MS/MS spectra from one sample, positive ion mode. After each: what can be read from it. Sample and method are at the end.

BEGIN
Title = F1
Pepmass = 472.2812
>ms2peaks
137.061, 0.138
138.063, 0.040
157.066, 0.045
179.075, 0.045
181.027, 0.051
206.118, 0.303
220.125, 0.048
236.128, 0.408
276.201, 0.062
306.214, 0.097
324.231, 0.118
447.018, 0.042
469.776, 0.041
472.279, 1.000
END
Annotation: Best ion formula, uncertain: C26H38N3O5+. A better scan would help confirm this. Retention 2.7 min.

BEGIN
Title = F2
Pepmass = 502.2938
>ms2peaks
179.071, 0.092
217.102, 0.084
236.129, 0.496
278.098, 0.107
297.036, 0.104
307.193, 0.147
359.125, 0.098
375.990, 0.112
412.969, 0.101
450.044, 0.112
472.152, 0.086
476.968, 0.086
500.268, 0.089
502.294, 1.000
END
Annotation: Best ion formula, uncertain: C27H40N3O6+. A better scan would help confirm this. Retention 2.7 min.

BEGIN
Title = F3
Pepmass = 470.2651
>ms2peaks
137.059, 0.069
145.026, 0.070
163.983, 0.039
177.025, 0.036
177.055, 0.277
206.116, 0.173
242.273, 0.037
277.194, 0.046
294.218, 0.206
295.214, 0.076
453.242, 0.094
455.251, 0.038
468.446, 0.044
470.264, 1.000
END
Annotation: Best ion formula, uncertain: C26H36N3O5+. Retention 2.7 min.

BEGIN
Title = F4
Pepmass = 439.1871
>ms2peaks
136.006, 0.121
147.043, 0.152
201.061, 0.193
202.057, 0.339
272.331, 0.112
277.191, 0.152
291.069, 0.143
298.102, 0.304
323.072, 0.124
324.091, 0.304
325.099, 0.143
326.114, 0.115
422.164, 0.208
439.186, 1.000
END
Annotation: Best ion formula, uncertain: C24H27N2O6+. A better scan would help confirm this. Retention 2.7 min.

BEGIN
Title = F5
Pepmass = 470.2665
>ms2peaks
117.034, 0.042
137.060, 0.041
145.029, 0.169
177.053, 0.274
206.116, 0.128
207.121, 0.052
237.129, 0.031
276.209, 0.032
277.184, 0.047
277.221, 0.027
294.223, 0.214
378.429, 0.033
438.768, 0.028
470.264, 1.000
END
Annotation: Best ion formula, uncertain: C26H36N3O5+. Retention 2.7 min.

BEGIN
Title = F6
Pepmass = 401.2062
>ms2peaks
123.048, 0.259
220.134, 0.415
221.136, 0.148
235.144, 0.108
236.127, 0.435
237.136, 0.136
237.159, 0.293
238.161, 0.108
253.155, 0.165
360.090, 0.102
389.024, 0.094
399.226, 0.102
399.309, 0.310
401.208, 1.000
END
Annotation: Ion formula C22H29N2O5+; adduct and structure open. A better scan would help confirm this. Retention 2.7 min.

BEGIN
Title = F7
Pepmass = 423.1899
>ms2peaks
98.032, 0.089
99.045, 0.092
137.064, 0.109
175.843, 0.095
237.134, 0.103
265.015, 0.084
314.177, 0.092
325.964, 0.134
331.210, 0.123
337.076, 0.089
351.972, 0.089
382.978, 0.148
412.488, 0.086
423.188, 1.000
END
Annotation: Ion formula C22H28N2NaO5+; adduct and structure open. Another ion of the same compound would help confirm this. Retention 2.8 min.

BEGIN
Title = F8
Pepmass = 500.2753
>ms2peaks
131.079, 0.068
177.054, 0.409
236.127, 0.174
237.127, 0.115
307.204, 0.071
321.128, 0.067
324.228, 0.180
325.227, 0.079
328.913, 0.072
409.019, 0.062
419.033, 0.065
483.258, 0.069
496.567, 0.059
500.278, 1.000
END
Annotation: Likely formula C27H37N3O6 ([M+H]+, ion C27H38N3O6+). Retention 2.8 min.

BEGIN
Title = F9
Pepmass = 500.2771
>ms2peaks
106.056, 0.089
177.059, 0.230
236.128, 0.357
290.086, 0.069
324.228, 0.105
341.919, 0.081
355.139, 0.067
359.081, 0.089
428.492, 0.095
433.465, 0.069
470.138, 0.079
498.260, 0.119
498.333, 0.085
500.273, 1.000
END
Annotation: Best ion formula, uncertain: C27H38N3O6+. Retention 2.8 min.

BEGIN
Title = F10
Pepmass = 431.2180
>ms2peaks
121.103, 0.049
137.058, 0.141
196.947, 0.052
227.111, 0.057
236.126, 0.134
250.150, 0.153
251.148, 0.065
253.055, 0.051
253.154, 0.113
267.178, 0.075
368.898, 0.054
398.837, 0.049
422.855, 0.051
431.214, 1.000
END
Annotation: Best ion formula, uncertain: C23H31N2O6+. Retention 2.8 min.

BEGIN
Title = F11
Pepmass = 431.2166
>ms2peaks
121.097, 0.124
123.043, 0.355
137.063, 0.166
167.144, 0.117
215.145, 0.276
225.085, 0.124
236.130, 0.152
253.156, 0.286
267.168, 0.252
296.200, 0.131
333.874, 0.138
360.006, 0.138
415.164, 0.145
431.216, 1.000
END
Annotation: Best ion formula, uncertain: C23H31N2O6+. A better scan would help confirm this. Retention 2.8 min.

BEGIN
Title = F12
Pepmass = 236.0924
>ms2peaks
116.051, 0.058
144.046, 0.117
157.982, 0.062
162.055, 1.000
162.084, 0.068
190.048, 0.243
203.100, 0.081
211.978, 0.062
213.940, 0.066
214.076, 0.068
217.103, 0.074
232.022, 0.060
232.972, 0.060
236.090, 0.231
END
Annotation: Likely formula C12H13NO4 ([M+H]+, ion C12H14NO4+). Retention 2.9 min.

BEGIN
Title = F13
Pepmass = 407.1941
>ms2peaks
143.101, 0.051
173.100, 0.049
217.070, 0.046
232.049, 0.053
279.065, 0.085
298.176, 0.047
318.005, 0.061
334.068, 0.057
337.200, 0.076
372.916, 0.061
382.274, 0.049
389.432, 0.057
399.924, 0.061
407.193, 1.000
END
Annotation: Best ion formula, uncertain: C22H28N2NaO4+. Another ion of the same compound would help confirm this. Retention 3.0 min.

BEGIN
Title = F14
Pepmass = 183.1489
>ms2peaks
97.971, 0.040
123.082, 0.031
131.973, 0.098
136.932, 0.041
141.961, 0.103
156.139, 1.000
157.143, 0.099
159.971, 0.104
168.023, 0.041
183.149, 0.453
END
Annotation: Losses from the precursor: HCN to 156.139. Likely formula C10H18N2O ([M+H]+, ion C10H19N2O+). Retention 3.0 min.

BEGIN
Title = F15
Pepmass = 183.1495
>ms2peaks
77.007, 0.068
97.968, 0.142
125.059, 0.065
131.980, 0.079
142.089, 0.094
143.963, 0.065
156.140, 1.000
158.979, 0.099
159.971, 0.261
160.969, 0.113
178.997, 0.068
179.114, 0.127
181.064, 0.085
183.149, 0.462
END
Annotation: Ion formula C10H19N2O+; adduct and structure open. A better scan would help confirm this. Retention 3.0 min.

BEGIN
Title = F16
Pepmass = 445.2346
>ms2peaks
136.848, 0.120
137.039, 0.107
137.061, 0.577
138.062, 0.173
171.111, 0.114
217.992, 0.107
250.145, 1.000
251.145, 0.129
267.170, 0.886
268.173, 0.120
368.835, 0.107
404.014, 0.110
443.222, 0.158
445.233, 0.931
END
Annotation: Likely formula C24H32N2O6 ([M+H]+, ion C24H33N2O6+). Retention 3.1 min.
Possible structures for C24H32N2O6 [M+H]+ (probability): JBIR-94, COc1cc(CCC(=O)NCCCCNC(=O)CCc2ccc(O)c(OC)c2)ccc1O, p=38%; something else, p=62%

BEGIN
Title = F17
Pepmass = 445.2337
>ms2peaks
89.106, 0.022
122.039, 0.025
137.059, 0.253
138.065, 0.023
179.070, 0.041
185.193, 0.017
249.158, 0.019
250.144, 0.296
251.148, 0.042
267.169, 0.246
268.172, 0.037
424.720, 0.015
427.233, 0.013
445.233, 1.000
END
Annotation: Tentatively JBIR-94, COc1cc(CCC(=O)NCCCCNC(=O)CCc2ccc(O)c(OC)c2)ccc1O (C24H32N2O6, [M+H]+). Likely class: Phenols. Retention 3.1 min.
Possible structures for C24H32N2O6 [M+H]+ (probability): JBIR-94, COc1cc(CCC(=O)NCCCCNC(=O)CCc2ccc(O)c(OC)c2)ccc1O, p=64%; something else, p=36%

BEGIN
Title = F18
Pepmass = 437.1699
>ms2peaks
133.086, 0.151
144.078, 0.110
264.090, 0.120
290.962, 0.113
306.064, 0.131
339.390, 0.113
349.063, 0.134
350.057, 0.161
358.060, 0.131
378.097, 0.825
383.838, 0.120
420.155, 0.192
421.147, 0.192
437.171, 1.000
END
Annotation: Losses from the precursor: C3H9N to 378.097. Best ion formula, uncertain: C24H25N2O6+. A better scan would help confirm this. Retention 3.2 min.

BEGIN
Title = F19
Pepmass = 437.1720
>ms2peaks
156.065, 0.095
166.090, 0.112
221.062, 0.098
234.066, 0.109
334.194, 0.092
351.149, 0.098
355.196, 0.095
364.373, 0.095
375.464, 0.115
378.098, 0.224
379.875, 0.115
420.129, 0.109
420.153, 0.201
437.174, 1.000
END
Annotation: Losses from the precursor: C3H9N to 378.098. Best ion formula, uncertain: C24H25N2O6+. A better scan would help confirm this. Retention 3.2 min.

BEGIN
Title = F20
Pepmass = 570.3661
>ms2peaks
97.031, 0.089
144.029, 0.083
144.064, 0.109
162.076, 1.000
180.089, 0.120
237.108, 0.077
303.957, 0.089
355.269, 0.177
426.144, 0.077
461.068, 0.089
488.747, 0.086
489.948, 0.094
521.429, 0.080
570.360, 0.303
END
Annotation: Best ion formula, uncertain: C30H52NO9+. Retention 3.3 min.

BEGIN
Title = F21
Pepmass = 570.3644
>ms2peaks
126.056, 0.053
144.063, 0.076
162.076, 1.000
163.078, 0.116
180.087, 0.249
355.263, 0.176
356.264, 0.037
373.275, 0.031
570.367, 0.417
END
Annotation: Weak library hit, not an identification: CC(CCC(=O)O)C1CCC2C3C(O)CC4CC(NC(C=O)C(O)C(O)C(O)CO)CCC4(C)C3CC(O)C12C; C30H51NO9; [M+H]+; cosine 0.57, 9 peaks. Retention 3.3 min.

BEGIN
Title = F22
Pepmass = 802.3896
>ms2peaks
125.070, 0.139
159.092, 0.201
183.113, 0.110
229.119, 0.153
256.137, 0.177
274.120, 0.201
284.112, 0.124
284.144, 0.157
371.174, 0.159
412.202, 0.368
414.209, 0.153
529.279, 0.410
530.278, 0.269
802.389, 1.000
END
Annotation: Likely formula C40H51N9O9 ([M+H]+, ion C40H52N9O9+). Likely class: Carboxylic acids and derivatives. A better scan would help confirm this. Retention 3.5 min.

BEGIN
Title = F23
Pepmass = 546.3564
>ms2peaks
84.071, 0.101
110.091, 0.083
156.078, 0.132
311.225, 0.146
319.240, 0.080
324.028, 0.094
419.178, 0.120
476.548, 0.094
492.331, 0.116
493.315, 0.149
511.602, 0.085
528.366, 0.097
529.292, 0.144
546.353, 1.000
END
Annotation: Best ion formula, uncertain: C30H48N3O6+. A better scan would help confirm this. Retention 3.7 min.

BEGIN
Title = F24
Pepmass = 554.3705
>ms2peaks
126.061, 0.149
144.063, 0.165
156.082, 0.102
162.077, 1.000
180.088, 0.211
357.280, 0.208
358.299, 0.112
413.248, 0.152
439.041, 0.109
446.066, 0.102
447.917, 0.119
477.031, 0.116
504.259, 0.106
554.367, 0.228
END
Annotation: Ion formula C30H52NO8+; adduct and structure open. A better scan would help confirm this. Retention 3.7 min.

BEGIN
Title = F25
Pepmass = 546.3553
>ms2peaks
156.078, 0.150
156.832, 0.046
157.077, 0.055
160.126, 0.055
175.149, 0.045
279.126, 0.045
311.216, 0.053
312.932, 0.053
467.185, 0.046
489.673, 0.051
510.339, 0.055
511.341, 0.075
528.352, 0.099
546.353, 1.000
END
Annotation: Ion formula C30H48N3O6+; adduct and structure open. A better scan would help confirm this. Retention 3.7 min.

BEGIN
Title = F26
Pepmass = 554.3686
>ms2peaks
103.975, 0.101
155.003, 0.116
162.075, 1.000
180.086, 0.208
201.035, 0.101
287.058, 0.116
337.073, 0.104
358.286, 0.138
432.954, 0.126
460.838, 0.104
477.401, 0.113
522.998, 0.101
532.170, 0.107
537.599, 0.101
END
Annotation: Likely formula C30H51NO8 ([M+H]+, ion C30H52NO8+). A better scan would help confirm this. Retention 3.7 min.
Possible structures for C30H51NO8 [M+H]+ (probability): CC(CCC(=O)O)C1CCC2C3C(OC4OC(CO)C(O)C(O)C4N)CC4CC(O)CCC4(C)C3CCC12C (in silico), p=14%; something else, p=86%

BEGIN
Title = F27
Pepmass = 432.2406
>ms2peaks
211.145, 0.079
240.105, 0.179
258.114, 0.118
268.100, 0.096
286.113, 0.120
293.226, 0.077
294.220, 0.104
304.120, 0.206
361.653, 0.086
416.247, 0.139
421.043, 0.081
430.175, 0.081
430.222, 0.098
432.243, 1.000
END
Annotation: Unassigned. Retention 3.7 min.

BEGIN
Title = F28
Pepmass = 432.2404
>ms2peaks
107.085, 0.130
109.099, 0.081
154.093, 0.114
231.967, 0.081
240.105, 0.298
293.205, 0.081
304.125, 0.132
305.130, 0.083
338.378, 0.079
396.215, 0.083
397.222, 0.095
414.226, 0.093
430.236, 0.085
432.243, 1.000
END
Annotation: By mass alone: 107.085 C8H11+. Retention 3.8 min.

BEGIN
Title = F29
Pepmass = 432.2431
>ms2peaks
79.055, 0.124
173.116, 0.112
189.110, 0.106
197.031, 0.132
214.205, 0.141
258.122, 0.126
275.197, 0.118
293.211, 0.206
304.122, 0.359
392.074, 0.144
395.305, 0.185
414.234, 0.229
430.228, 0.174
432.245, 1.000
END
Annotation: Losses from the precursor: H2O to 414.234. By mass alone: 79.055 C6H7+. Retention 3.8 min.

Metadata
Organism: Homo sapiens
Mass spectrometer: impact
This injection: extract: ethanol-water (9:1); clinical group: healthy; method: C18 reverse phase, ESI positive, Maxis Impact HD; material: feces; time: day 24
Study: Malawi Legume Study
Accession: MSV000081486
